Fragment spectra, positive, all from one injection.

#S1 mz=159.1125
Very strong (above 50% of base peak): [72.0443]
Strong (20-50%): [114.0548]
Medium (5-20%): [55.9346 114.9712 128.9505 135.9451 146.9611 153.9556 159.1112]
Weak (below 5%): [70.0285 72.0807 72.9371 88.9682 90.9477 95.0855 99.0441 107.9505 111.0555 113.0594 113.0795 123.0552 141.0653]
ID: C7H15N2O2+; most likely C7H14N2O2 as [M+H]+. No structure assigned. The call may need more than this one scan. Estimated probability 0.70. RT 3.5 min.
Peak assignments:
  70.0285 C3H4NO+ (loss of C4H11NO)
  72.0443 C3H6NO+ (loss of C4H9NO)
  114.0548 C5H8NO2+ (loss of C2H7N)
  159.1112 C7H15N2O2+ precursor
Ranked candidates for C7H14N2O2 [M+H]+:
  N,N-dimethylmorpholine-4-carboxamide, CN(C)C(=O)N1CCOCC1, p=44%
  something else, p=56%

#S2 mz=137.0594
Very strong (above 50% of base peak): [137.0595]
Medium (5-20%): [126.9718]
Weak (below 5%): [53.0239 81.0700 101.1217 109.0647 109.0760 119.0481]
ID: Ion formula probably C8H9O2+. Possibly formed in the source. RT 3.3 min.

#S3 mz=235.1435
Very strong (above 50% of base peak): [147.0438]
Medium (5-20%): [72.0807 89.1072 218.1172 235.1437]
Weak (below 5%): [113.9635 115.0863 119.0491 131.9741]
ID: [M+H]+ of C13H18N2O2, probably Coumaroyl putrescin, NCCCCNC(=O)C=Cc1ccc(O)cc1. Class: Cinnamic acids and derivatives. Estimated probability 0.90. RT 3.3 min.
Peak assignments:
  72.0807 C4H10N+ (*CCCCN)
  89.1072 C4H13N2+ (*NCCCCN)
  147.0438 C9H7O2+ coumaroyl acylium
  218.1172 C13H16NO2+ (loss of NH3)
  235.1437 C13H19N2O2+ precursor
Ranked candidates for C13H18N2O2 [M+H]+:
  Coumaroyl putrescin, NCCCCNC(=O)C=Cc1ccc(O)cc1, p=90%
  something else, p=10%

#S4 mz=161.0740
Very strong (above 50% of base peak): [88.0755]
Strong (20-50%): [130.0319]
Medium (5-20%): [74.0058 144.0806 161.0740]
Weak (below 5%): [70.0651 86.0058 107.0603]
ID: [M+H]+ of C6H12N2OS, probably N-methylmorpholine-4-carbothioamide, CNC(=S)N1CCOCC1. Class: Oxazinanes. Estimated probability 0.72. RT 3.5 min.
Peak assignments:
  74.0058 C2H4NS+ (loss of C4H9NO)
  86.0058 C3H4NS+ (loss of C3H9NO)
  88.0755 C4H10NO+ (*N1CCOCC1)
  130.0319 C5H8NOS+ (loss of CH5N)
  161.0740 C6H13N2OS+ precursor
Ranked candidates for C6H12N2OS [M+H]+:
  N-methylmorpholine-4-carbothioamide, CNC(=S)N1CCOCC1, p=72%
  something else, p=28%

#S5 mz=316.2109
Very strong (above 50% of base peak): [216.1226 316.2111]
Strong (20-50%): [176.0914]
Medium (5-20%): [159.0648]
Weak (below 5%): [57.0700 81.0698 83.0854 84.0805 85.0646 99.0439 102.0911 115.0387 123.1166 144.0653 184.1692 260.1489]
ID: Tentatively COC(=O)CCC(=O)OCCN1C(C)(C)CC(O)CC1(C)C (C16H29NO5, [M+H]+). Estimated probability 0.66. RT 3.4 min.
Peak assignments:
  85.0646 C5H9O+
  159.0648 C7H11O4+
  176.0914 C7H14NO4+
  216.1226 C10H18NO4+
  316.2111 C16H30NO5+ precursor
Ranked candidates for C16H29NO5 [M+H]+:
  COC(=O)CCC(=O)OCCN1C(C)(C)CC(O)CC1(C)C, p=66%
  C=C(CC(=O)OC)OOCCN1C(C)(C)CC(O)CC1(C)C, p=6%
  COC(=O)CCC(=O)OCCN1C(C)(C)CCC(O)C1(C)C, p=3%
  something else, p=25%

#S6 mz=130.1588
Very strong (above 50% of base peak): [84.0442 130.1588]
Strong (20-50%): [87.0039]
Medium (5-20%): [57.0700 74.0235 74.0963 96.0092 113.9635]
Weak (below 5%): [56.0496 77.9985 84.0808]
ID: The ion is C8H20N+. Much of the strong signal is not assigned to this ion. RT 3.5 min.

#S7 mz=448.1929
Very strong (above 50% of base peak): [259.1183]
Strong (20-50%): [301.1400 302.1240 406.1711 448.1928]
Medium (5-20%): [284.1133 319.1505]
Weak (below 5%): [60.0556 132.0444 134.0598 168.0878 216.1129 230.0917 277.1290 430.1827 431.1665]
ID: Tentatively NC1=NC2NCC(CNc3ccc(C(=O)NC(CCC(=O)O)C(=O)O)cc3)NC2C(=O)N1 (C19H25N7O6, [M+H]+). Class: Carboxylic acids and derivatives. Estimated probability 0.60. RT 3.4 min.
Peak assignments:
  259.1183 C13H15N4O2+
  301.1400 C14H17N6O2+
  302.1240 C14H16N5O3+
  319.1505 C14H19N6O3+
  406.1711 C18H24N5O6+ (loss of CH2N2)
  448.1928 C19H26N7O6+ precursor
Ranked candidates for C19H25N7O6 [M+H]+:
  NC1=NC2NCC(CNc3ccc(C(=O)NC(CCC(=O)O)C(=O)O)cc3)NC2C(=O)N1, p=60%
  something else, p=40%

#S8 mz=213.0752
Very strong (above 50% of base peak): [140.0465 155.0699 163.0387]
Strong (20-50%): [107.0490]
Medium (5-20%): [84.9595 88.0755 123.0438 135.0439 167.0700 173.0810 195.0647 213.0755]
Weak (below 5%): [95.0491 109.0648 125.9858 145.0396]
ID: [M+H]+ of C10H12O5; a weak lead is Danielone, COc1cc(C(=O)CO)cc(OC)c1O or something close to it. Class: Organooxygen compounds. Estimated probability 0.53. RT 3.4 min.
Peak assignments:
  107.0490 C7H7O+
  123.0438 C7H7O2+ (loss of C3H6O3)
  135.0439 C8H7O2+ (loss of C2H6O3)
  140.0465 C7H8O3+•
  155.0699 C8H11O3+ (loss of C2H2O2)
  163.0387 C9H7O3+ (loss of CH6O2)
  167.0700 C9H11O3+ (loss of CH2O2)
  195.0647 C10H11O4+ (loss of H2O)
  213.0755 C10H13O5+ precursor
Ranked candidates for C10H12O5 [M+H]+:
  Danielone, COc1cc(C(=O)CO)cc(OC)c1O, p=44%
  something else, p=56%

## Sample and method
Source: Nicotiana benthamiana
MS platform: Q Exactive
Preparation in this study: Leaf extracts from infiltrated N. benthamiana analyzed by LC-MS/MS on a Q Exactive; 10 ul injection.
Treatment: no labeled substrate
Genotype: expressing PmSPS2
Material: leaf
Project: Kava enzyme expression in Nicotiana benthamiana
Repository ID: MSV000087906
